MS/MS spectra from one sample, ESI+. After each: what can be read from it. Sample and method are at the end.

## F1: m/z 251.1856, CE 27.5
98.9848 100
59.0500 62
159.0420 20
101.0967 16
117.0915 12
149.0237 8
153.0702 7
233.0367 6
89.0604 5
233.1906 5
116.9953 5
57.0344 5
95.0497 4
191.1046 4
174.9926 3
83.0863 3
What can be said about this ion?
Ion C12H27O5+, likely [M+H]+ of C12H26O5; structure open. The spectrum may be mixed. Elutes at 28.0 min.

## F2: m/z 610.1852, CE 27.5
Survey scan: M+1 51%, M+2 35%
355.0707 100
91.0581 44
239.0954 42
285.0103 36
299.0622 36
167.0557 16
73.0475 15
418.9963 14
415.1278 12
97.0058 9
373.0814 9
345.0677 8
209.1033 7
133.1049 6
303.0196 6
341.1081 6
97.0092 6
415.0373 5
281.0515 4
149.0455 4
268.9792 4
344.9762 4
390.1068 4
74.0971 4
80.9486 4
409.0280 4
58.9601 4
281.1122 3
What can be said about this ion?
Reads as siloxane background ion. Elutes at 27.9 min.

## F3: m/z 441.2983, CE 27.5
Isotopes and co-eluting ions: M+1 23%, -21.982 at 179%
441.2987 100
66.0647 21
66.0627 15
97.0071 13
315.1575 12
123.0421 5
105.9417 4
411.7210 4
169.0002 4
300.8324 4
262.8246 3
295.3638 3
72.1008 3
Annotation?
The ion is C26H42NaO4+. This ion alone may not settle the call. Elutes at 28.0 min.

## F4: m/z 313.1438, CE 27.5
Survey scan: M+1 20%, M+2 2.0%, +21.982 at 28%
91.0549 100 C7H7+
149.0237 31 C8H5O3+
159.0209 8
215.0835 7
209.0813 5 C11H13O4+
191.0706 4 C11H11O3+
275.1412 3
What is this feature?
Likely Benzyl butyl phthalate, CCCCOC(=O)c1ccccc1C(=O)OCc1ccccc1 or a close isomer (C19H20O4, [M+H]+). Class: Benzene and substituted derivatives. Elutes at 28.0 min.
Possible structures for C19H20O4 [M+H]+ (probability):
- Benzyl butyl phthalate, CCCCOC(=O)c1ccccc1C(=O)OCc1ccccc1 (0.83)
- not listed (0.17)

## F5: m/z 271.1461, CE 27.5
159.0209 100 C6H8O3P+
57.0708 32 C4H9+
215.0836 24 C10H16O3P+ (C4H8 lost)
219.0784 21
135.0031 8
254.1126 6
66.0393 6
95.0861 5 C7H11+
197.0791 5
66.0413 5
109.1016 5 C8H13+
147.1173 4 C11H15+
176.9077 3
Best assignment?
Ion C14H24O3P+, likely [M+H]+ of C14H23O3P; structure open. Class: Benzene and substituted derivatives. A better scan would help confirm this. The spectrum may be mixed. Elutes at 28.0 min.
Possible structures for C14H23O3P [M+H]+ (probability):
- (2,4-ditert-butylphenyl) dihydrogen phosphite, CC(C)(C)c1ccc(OP(O)O)c(C(C)(C)C)c1 (0.29)
- not listed (0.71)

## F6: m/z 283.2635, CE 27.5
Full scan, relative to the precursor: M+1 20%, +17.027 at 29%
283.2637 100 C18H35O2+ (precursor)
95.0861 65 C7H11+
109.1017 49 C8H13+
81.0706 43 C6H9+
83.0863 33 C6H11+
69.0707 31 C5H9+
89.0604 31
135.1172 28 C10H15+
97.1018 25 C7H13+
57.0708 20 C4H9+
123.1172 19 C9H15+
133.0863 18
178.9024 17
121.1017 16 C9H13+
247.2420 16 C18H31+ (2 H2O lost)
149.1326 15 C11H17+
80.9486 14
67.0550 13 C5H7+
71.0863 13 C5H11+
71.0499 12 C4H7O+
85.0655 11 C5H9O+
107.0861 11 C8H11+
163.1484 10
97.0653 10 C6H9O+
223.0951 9
111.1173 9 C8H15+
99.0810 9 C6H11O+
209.0785 9
Identity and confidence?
Ion C18H35O2+, likely [M+H]+ of C18H34O2; structure open. Elutes at 28.0 min.

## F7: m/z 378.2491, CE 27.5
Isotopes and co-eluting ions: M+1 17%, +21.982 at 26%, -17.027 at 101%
185.0813 100 C9H13O4+
129.0187 58 C5H5O4+
80.9486 16
89.0604 11 C4H9O2+
157.0133 8 C6H5O5+
133.0862 7 C6H13O3+
245.1386 7 C12H21O5+
102.1282 7
99.0448 7 C5H7O2+
97.0654 6 C6H9O+
57.0707 6 C4H9+
97.0065 6
88.1127 6
73.0291 5 C3H5O2+
71.0864 5 C5H11+
259.1544 5 C13H23O5+
101.0603 5 C5H9O2+
213.0763 5
74.0973 5
85.1019 4 C6H13+
151.0969 4
131.0709 3
149.0238 3
Identity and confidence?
Likely Tributyl citrate, CCCCOC(=O)CC(O)(CC(=O)OCCCC)C(=O)OCCCC (C18H32O7, [M+NH4]+). Class: Carboxylic acids and derivatives. Elutes at 28.0 min.
Possible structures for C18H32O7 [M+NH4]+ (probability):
- Tributyl citrate, CCCCOC(=O)CC(O)(CC(=O)OCCCC)C(=O)OCCCC (0.79)
- tris(2-methylpropyl) 2-hydroxypropane-1,2,3-tricarboxylate, CC(C)COC(=O)CC(O)(CC(=O)OCC(C)C)C(=O)OCC(C)C (0.05)
- not listed (0.16)

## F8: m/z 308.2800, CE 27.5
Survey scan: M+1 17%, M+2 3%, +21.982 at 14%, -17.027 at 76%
151.0968 100 C6H15O4+
89.0604 98
71.0863 28 C5H11+
101.0603 23 C5H9O2+
85.1019 21 C6H13+
57.0708 20 C4H9+
248.2014 20
133.0862 18
107.0707 15 C4H11O3+
149.1177 13 C7H17O3+
80.9486 12
97.0078 9
59.0501 9 C3H7O+
107.9674 8
248.1441 5
110.0969 5
291.2525 5
83.0863 4 C6H11+
164.9212 4
62.9827 4
87.0811 4
73.0656 3
177.1755 3
122.0970 3
96.9587 3
What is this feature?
Tentatively 2-[2-(2-decoxyethoxy)ethoxy]ethanol, CCCCCCCCCCOCCOCCOCCO or a related isomer (C16H34O4, [M+NH4]+). Class: Organooxygen compounds. Elutes at 28.0 min.
Possible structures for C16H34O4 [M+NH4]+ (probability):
- 2-[2-(2-decoxyethoxy)ethoxy]ethanol, CCCCCCCCCCOCCOCCOCCO (0.39)
- 2-[2-(2-decan-2-yloxyethoxy)ethoxy]ethanol, CCCCCCCCC(C)OCCOCCOCCO (0.18)
- not listed (0.43)

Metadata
Species: Homo sapiens
MS platform: Thermo Q Exactive Orbitrap
Run details: time: day 0; method: ACN phase; reversed phase C18; positive mode; material: Adipocyte spheroids; strain: TERT-hWA; treatment: adipogenic differentiation cocktail; extract: ACN phase
Data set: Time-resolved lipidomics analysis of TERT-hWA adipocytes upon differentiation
